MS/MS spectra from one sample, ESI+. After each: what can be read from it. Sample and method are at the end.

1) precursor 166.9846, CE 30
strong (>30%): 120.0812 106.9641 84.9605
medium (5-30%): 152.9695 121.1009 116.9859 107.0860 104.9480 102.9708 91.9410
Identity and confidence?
Likely inorganic or metal-containing ion. Confidence 0.80. Observed at 482 s.

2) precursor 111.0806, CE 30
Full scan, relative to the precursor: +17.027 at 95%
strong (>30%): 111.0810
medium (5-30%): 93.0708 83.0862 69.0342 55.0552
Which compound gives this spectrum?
Likely formula C7H10O ([M+H]+, ion C7H11O+). Confidence 0.85. Observed at 474 s.
Peaks:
- 55.0552 = C4H7+ (loss of C3H4O)
- 69.0342 = C4H5O+ (loss of C3H6)
- 83.0862 = C6H11+ (loss of CO)
- 93.0708 = C7H9+ (loss of H2O)
- 111.0810 = C7H11O+ precursor
Structure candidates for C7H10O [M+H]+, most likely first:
- 6% 4-methyl-2-methylidenepent-3-enal, C=C(C=O)C=C(C)C
- 5% 2-methylhexa-2,4-dienal, CC=CC=C(C)C=O
- 4% 3-cyclohexene-1-carboxaldehyde, O=CC1CC=CCC1
- 85% something else

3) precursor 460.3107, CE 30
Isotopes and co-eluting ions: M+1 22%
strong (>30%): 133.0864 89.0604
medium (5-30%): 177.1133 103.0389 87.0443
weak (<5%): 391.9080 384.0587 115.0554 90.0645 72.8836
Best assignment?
Best ion formula, uncertain: C20H46NO10+. Confidence 0.52. Observed at 473 s.
Peaks:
- 87.0443 = C4H7O2+
- 89.0604 = C4H9O2+
- 103.0389 = C4H7O3+
- 133.0864 = C6H13O3+
- 177.1133 = C8H17O4+
Structure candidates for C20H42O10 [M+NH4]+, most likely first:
- 24% OCCOCCOCCOCCOCCCCOCCOCCOCCOCCO
- 76% something else

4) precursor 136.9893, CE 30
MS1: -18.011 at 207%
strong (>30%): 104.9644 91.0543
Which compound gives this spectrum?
Reads as iron adduct ion (FeC2H9O3+). This scan alone may not settle the call. Confidence 0.95. Observed at 484 s.

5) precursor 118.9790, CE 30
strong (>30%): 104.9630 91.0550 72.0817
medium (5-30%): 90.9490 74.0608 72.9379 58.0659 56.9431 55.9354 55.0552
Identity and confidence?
Likely inorganic or metal-containing ion. This scan alone may not settle the call. Confidence 0.78. Observed at 475 s.

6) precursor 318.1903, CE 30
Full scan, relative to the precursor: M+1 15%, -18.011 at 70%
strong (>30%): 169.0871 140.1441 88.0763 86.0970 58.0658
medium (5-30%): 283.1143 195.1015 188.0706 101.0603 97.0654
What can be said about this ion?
Best ion formula, uncertain: C15H28NO6+. Confidence 0.55. Observed at 473 s.
Peaks:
- 58.0658 = C3H8N+
- 86.0970 = C5H12N+
- 88.0763 = C4H10NO+
- 97.0654 = C6H9O+
- 101.0603 = C5H9O2+
- 140.1441 = C9H18N+
- 169.0871 = C9H13O3+

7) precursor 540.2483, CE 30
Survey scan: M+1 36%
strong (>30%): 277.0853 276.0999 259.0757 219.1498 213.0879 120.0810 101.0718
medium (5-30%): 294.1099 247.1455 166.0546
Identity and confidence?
Likely formula C24H37N5O7S ([M+H]+, ion C24H38N5O7S+). Confidence 0.81. Observed at 472 s.
Peaks:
- 101.0718 = C4H9N2O+
- 120.0810 = C8H10N+
- 166.0546 = C5H12NO3S+
- 213.0879 = C9H13N2O4+
- 219.1498 = C13H19N2O+
- 247.1455 = C14H19N2O2+
- 294.1099 = C13H16N3O5+
Structure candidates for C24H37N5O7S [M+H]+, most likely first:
- 19% CC(C)C(NC(=O)C(N)Cc1ccccc1)C(=O)NC(CCC(N)=O)C(=O)NC(CCS(C)=O)C(=O)O (in silico)
- 81% something else

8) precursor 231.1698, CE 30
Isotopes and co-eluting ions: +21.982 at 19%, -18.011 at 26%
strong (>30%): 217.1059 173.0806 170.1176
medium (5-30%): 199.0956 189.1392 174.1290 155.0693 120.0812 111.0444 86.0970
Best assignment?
Best ion formula, uncertain: C11H23N2O3+. The call may need more than this one scan. Much of the strong signal is not assigned to this ion. Observed at 479 s.

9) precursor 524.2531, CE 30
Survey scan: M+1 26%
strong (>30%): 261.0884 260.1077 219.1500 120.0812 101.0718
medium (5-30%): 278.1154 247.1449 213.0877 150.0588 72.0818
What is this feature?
Likely formula C24H37N5O6S ([M+H]+, ion C24H38N5O6S+). Confidence 0.89. Observed at 471 s.
Peaks:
- 72.0818 = C4H10N+
- 101.0718 = C4H9N2O+
- 120.0812 = C8H10N+
- 150.0588 = C5H12NO2S+
- 213.0877 = C9H13N2O4+
- 219.1500 = C13H19N2O+
- 247.1449 = C14H19N2O2+
- 261.0884 = C13H13N2O4+
- 278.1154 = C13H16N3O4+
Structure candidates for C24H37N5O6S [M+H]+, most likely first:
- 22% CSCCC(NC(=O)C(CCC(N)=O)NC(=O)C(NC(=O)C(N)Cc1ccccc1)C(C)C)C(=O)O (in silico)
- 78% something else

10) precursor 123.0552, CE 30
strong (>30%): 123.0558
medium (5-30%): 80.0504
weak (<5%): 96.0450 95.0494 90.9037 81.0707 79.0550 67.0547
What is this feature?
Likely Nicotinamide, NC(=O)c1cccnc1 or a close isomer (C6H6N2O, [M+H]+). Confidence 0.73. Observed at 480 s.
Peaks:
- 67.0547 = C5H7+ (loss of CN2O)
- 80.0504 = C5H6N+ (loss of HNCO)
- 96.0450 = C5H6NO+ (loss of HCN)
- 123.0558 = C6H7N2O+ precursor
Structure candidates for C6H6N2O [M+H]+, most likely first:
- 44% Nicotinamide, NC(=O)c1cccnc1
- 5% Isonicotinamide, NC(=O)c1ccncc1
- 51% something else

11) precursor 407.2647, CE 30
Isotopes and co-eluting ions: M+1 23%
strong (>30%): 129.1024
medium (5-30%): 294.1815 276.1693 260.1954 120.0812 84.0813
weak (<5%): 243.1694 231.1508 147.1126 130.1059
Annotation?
Tentatively Lys-Phe-Leu, CC(C)CC(NC(=O)C(Cc1ccccc1)NC(=O)C(N)CCCCN)C(=O)O or a related isomer (C21H34N4O4, [M+H]+). Likely class: Polypeptides. Confidence 0.52. Observed at 478 s.
Peaks:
- 84.0813 = C5H10N+
- 120.0812 = C8H10N+
- 129.1024 = C6H13N2O+
- 294.1815 = C15H24N3O3+
Structure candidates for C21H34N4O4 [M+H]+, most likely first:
- 8% Lys-Phe-Leu, CC(C)CC(NC(=O)C(Cc1ccccc1)NC(=O)C(N)CCCCN)C(=O)O
- 5% Lys-Phe-Ile, CCC(C)C(NC(=O)C(Cc1ccccc1)NC(=O)C(N)CCCCN)C(=O)O
- 87% something else

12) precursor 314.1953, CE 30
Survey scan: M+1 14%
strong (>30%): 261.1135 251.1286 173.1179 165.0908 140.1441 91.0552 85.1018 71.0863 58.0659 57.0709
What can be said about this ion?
Best ion formula, uncertain: C16H28NO5+. Confidence 0.70. Observed at 473 s.
Peaks:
- 57.0709 = C4H9+
- 58.0659 = C3H8N+
- 71.0863 = C5H11+
- 85.1018 = C6H13+
- 91.0552 = C7H7+
- 140.1441 = C9H18N+
- 165.0908 = C10H13O2+
- 173.1179 = C9H17O3+
- 251.1286 = C14H19O4+ (loss of C2H9NO)

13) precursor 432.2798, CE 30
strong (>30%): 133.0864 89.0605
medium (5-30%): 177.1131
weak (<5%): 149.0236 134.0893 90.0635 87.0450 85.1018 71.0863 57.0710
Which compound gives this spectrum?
[M+NH4]+ of C18H38O10, probably Nonaethylene glycol, OCCOCCOCCOCCOCCOCCOCCOCCOCCO. Confidence 0.87. Observed at 471 s.
Peaks:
- 71.0863 = C5H11+
- 87.0450 = C4H7O2+
- 89.0605 = C4H9O2+
- 133.0864 = C6H13O3+
- 177.1131 = C8H17O4+
Structure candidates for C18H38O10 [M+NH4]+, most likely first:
- 87% Nonaethylene glycol, OCCOCCOCCOCCOCCOCCOCCOCCOCCO
- 13% something else

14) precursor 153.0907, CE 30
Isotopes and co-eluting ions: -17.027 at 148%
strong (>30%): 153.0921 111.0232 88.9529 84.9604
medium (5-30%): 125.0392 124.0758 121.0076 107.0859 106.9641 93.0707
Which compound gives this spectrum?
Likely formula C9H12O2 ([M+H]+, ion C9H13O2+). Much of the strong signal is not assigned to this ion. Observed at 479 s.

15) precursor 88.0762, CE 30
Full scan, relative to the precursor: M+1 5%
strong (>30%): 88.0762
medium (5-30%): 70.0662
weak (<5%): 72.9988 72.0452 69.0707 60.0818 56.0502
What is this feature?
Neutral losses: H2O to 70.0662. No formula scored well. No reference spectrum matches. Observed at 481 s.

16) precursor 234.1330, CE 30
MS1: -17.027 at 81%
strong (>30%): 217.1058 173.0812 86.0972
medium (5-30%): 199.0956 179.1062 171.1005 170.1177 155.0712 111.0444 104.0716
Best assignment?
Ion formula C10H20NO5+; adduct and structure open. Confidence 1.00. Observed at 476 s.
Peaks:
- 111.0444 = C6H7O2+
- 155.0712 = C8H11O3+ (loss of C2H9NO2)
- 170.1177 = C9H16NO2+ (loss of CH2O2 + H2O)
- 173.0812 = C8H13O4+ (loss of C2H7NO)

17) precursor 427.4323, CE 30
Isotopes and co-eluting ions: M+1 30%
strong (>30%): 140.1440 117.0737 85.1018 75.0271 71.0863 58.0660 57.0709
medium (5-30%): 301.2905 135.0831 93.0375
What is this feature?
By mass alone: 140.1440 C9H18N+, 85.1018 C6H13+, 71.0863 C5H11+. No formula scored well. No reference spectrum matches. Observed at 473 s.

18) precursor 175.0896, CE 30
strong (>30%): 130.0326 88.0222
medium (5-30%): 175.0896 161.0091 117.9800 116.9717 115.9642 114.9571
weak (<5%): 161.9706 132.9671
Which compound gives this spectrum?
Likely formula C7H14N2OS ([M+H]+, ion C7H15N2OS+). Confidence 0.89. Observed at 477 s.
Peaks:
- 88.0222 = C3H6NS+ (loss of C4H9NO)
- 130.0326 = C5H8NOS+ (loss of C2H7N)
- 175.0896 = C7H15N2OS+ precursor
Structure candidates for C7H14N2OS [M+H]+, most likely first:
- 37% N,N-dimethylmorpholine-4-carbothioamide, CN(C)C(=S)N1CCOCC1
- 63% something else

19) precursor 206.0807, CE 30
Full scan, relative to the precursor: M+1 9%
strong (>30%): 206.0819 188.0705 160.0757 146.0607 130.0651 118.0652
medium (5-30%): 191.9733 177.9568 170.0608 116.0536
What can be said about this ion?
[M+H]+ of C11H11NO3, probably Indolelactic acid, O=C(O)C(O)Cc1c[nH]c2ccccc12. Confidence 0.88. Observed at 475 s.
Peaks:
- 118.0652 = C8H8N+ (loss of C3H4O3)
- 130.0651 = C9H8N+ indolylmethyl (quinolinium)
- 146.0607 = C9H8NO+ (loss of C2H4O2)
- 160.0757 = C10H10NO+ (loss of CH2O2)
- 170.0608 = C11H8NO+ (loss of 2 H2O)
- 188.0705 = C11H10NO2+ (loss of H2O)
- 206.0819 = C11H12NO3+ precursor
Structure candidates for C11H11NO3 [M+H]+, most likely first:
- 88% Indolelactic acid, O=C(O)C(O)Cc1c[nH]c2ccccc12
- 12% something else

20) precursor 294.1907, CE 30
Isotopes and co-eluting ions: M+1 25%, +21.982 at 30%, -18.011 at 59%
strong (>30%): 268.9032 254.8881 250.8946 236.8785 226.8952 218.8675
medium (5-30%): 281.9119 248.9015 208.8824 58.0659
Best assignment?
Likely inorganic or metal-containing ion. Confidence 0.80. Observed at 471 s.

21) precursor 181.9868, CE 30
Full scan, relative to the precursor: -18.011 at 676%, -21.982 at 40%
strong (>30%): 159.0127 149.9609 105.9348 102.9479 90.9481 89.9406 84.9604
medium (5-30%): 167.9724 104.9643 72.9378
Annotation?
Likely inorganic or metal-containing ion. Confidence 0.80. Observed at 477 s.

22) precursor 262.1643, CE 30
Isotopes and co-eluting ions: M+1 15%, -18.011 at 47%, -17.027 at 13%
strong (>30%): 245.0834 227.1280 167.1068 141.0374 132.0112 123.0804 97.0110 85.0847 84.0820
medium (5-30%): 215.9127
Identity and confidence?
Best ion formula, uncertain: C12H24NO5+. This scan alone may not settle the call. Observed at 483 s.

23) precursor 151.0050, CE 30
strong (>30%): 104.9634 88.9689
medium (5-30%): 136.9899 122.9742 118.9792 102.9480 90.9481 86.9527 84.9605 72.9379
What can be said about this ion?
Likely inorganic or metal-containing ion. Confidence 0.80. Observed at 479 s.

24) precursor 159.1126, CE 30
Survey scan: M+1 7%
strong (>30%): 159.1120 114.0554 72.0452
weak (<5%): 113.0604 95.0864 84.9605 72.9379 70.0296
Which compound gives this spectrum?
Tentatively N,N-dimethylmorpholine-4-carboxamide, CN(C)C(=O)N1CCOCC1 or a related isomer (C7H14N2O2, [M+H]+). Confidence 0.51. Observed at 478 s.
Peaks:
- 72.0452 = C3H6NO+ (loss of C4H9NO)
- 114.0554 = C5H8NO2+ (loss of C2H7N)
- 159.1120 = C7H15N2O2+ precursor
Structure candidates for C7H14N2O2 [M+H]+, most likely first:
- 40% N,N-dimethylmorpholine-4-carboxamide, CN(C)C(=O)N1CCOCC1
- 60% something else

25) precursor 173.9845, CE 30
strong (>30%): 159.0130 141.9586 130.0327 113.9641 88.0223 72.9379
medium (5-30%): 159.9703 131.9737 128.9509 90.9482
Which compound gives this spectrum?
Likely inorganic or metal-containing ion. Confidence 0.80. Observed at 477 s.

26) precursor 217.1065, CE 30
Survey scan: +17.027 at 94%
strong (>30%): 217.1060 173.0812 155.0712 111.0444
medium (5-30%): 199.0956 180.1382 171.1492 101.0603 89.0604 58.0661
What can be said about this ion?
By mass alone: 155.0712 C8H11O3+, 111.0444 C6H7O2+, 101.0603 C5H9O2+, 89.0604 C4H9O2+. Commonly read as 89.0604 (polyethylene glycol unit), though other structures fit. No formula scored well. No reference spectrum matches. Observed at 477 s.

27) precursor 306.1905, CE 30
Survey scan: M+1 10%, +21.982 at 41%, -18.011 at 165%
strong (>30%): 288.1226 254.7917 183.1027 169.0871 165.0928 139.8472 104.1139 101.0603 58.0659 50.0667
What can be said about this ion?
Best ion formula, uncertain: C14H28NO6+. This scan alone may not settle the call. Much of the strong signal is not assigned to this ion. Observed at 474 s.

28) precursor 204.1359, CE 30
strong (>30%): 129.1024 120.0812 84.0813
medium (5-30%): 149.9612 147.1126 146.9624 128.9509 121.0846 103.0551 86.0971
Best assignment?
Likely multiply charged ion. This ion alone may not settle the call. Confidence 0.90. Observed at 478 s.

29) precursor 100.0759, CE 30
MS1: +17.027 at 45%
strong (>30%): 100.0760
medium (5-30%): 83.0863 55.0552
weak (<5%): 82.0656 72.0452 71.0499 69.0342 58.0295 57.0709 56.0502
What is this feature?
Best ion formula, uncertain: C5H10NO+. Confidence 0.85. Observed at 483 s.
Peaks:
- 55.0552 = C4H7+ (loss of CH3NO)
- 56.0502 = C3H6N+ (loss of C2H4O)
- 57.0709 = C4H9+ (loss of HNCO)
- 58.0295 = C2H4NO+ (loss of C3H6)
- 69.0342 = C4H5O+ (loss of CH5N)
- 71.0499 = C4H7O+ (loss of CH3N)
- 72.0452 = C3H6NO+ (loss of C2H4)
- 82.0656 = C5H8N+ (loss of H2O)
- 100.0760 = C5H10NO+ precursor

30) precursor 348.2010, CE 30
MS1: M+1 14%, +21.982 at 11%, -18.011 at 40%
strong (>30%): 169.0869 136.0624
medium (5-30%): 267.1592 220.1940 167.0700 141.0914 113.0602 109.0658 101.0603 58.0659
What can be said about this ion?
Best ion formula, uncertain: C16H30NO7+. The call may need more than this one scan. Confidence 0.58. Observed at 475 s.
Peaks:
- 101.0603 = C5H9O2+
- 109.0658 = C7H9O+
- 113.0602 = C6H9O2+
- 141.0914 = C8H13O2+
- 167.0700 = C9H11O3+
- 169.0869 = C9H13O3+
- 267.1592 = C15H23O4+ (loss of CH7NO3)

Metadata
Organism: Homo sapiens
Instrument: Agilent 6545 QTOF
Material: breast cancer cells
Genotype: KDM2B knockdown (shKDM2B)
Extract: 80% methanol
Strain: MDA-MB-231
Sample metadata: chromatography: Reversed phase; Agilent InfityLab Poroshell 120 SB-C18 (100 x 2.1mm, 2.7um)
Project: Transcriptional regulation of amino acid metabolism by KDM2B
